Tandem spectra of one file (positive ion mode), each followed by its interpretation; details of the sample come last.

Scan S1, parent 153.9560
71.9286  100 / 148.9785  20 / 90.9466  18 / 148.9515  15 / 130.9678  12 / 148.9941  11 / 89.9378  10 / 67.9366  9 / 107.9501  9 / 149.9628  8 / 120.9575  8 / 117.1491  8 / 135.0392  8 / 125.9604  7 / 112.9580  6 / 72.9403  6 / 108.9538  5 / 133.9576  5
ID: Likely inorganic or metal-containing ion. Elutes at 1665 s.

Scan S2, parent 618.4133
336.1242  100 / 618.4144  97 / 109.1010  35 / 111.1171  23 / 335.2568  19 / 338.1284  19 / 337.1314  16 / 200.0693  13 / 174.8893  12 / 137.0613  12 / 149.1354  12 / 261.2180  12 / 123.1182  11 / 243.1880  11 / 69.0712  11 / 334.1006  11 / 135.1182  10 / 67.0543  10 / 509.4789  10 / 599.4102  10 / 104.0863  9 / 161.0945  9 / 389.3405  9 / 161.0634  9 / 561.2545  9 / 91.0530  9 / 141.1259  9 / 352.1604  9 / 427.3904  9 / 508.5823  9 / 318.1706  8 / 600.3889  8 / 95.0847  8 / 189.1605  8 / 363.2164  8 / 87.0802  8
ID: Low-mass fragments fit 111.1171 C8H15+, 109.1010 C8H13+, 95.0847 C7H11+, 67.0543 C5H7+. Elutes at 1627 s.

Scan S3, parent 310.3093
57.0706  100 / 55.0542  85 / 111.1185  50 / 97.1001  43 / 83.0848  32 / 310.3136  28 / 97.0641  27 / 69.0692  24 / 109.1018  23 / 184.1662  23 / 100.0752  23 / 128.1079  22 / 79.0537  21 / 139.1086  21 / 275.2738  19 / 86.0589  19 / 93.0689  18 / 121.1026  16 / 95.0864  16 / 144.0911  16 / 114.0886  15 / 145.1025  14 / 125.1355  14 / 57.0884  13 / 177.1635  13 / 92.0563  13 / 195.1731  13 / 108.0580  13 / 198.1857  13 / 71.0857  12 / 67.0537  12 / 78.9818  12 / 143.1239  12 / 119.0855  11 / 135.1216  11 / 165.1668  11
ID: A weak lead: FA 20:1 amide, C20H39NO, [M+H]+. Elutes at 1576 s.
Assigned peaks: m/z 310.3136 precursor; m/z 275.2738 C20H35+ loss of H2O + NH3; m/z 198.1857 C12H24NO+ loss of C8H16; m/z 195.1731 C13H23O+ loss of C7H17N; m/z 119.0855 C9H11+ loss of C11H29NO; m/z 109.1018 C8H13+; m/z 100.0752 C5H10NO+; m/z 97.1001 C7H13+; m/z 97.0641 C6H9O+; m/z 93.0689 C7H9+; m/z 83.0848 C6H11+; m/z 79.0537 C6H7+; m/z 71.0857 C5H11+; m/z 69.0692 C5H9+; m/z 67.0537 C5H7+; m/z 57.0706 C4H9+; m/z 55.0542 C4H7+

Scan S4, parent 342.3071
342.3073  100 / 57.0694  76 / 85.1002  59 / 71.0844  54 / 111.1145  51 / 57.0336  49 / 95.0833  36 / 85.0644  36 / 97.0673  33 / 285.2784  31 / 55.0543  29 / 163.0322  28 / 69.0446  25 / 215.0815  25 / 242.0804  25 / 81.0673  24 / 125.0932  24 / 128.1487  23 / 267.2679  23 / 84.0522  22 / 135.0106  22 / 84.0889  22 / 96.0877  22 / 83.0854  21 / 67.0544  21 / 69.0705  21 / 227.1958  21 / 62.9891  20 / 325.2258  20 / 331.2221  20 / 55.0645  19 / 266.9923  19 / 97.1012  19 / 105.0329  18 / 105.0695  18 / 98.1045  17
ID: Tentative composition C21H41O3+. The selected precursor is its M+1 isotope peak. Elutes at 1578 s.

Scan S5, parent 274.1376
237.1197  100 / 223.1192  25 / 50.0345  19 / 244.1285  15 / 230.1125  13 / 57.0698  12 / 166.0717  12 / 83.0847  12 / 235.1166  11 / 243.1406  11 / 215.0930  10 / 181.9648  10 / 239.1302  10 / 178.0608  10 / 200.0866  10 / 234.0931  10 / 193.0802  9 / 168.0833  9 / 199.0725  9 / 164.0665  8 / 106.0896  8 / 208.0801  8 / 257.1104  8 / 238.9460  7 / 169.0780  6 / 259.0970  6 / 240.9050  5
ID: Losses from the precursor: CH2O to 244.1285. Low-mass fragments fit 83.0847 C6H11+, 57.0698 C4H9+. Elutes at 1628 s.

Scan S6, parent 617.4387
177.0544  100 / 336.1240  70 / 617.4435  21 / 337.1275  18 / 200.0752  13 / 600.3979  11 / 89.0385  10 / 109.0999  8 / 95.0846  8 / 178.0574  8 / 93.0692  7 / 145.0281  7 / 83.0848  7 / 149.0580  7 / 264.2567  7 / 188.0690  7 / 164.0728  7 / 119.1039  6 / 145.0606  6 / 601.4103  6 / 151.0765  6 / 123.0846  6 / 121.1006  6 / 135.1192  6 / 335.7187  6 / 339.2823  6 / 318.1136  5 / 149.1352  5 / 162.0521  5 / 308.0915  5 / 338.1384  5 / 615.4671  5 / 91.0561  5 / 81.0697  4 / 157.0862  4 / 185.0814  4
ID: Tentative composition C37H61O7+. A better scan would help confirm this. Elutes at 1575 s.

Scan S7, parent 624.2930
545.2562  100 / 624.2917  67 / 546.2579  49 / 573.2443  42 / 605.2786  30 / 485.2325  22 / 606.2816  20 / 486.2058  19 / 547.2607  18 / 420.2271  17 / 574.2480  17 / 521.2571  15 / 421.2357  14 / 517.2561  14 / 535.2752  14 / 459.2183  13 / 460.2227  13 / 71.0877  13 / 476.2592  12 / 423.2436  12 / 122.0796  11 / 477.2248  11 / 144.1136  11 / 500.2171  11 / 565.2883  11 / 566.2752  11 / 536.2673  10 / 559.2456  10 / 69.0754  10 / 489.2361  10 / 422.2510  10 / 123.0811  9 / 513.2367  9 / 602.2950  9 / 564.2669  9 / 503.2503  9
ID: Losses from the precursor: H2O to 606.2816. Low-mass fragments fit 123.0811 C8H11O+. Elutes at 1589 s.

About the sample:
Species: Nepenthes x ventrata
Acquired on: Bruker Daltonics maXis series
Extract: polar (methanol buffer)
Method: concentrated injection, positive mode
Time: 72 h
Treatment: untreated (no prey)
Material: pitcher tissue
Data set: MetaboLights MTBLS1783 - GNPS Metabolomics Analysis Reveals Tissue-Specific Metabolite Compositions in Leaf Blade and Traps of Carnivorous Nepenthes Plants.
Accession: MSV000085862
